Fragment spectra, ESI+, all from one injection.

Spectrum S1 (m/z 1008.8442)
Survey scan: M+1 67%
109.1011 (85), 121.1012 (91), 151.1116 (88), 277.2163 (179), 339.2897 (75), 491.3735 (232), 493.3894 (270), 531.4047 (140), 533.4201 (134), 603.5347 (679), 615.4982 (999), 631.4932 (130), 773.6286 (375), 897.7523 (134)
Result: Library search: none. No confident formula. Low-mass fragments fit 151.1116 C10H15O+, 109.1011 C8H13+. RT 9.9 min. CE 35.

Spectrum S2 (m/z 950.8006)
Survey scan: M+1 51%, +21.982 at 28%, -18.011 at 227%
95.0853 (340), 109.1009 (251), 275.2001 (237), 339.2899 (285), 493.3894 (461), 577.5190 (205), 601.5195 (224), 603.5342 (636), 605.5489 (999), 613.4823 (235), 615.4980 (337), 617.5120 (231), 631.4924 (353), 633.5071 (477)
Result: Ion formula probably C57H108NO9+. Another ion of the same compound would help confirm this. RT 9.9 min. CE 35.

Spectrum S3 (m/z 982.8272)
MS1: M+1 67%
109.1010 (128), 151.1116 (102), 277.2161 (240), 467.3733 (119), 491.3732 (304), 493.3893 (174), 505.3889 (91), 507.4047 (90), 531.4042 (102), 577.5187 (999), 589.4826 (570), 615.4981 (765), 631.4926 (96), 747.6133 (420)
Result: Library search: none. No confident formula. Low-mass fragments fit 151.1116 C10H15O+, 109.1010 C8H13+. RT 9.9 min. CE 35.

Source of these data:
Species: Homo sapiens
Acquired on: Obitrap ID-X Tribrid
Study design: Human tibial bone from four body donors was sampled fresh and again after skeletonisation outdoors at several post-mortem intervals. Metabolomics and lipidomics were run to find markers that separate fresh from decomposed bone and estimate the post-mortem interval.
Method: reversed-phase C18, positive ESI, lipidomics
Clinical group: deceased body donor
Decomposition stage: Skeletonised
Time: 872 days post-mortem
Material: tibial bone
Data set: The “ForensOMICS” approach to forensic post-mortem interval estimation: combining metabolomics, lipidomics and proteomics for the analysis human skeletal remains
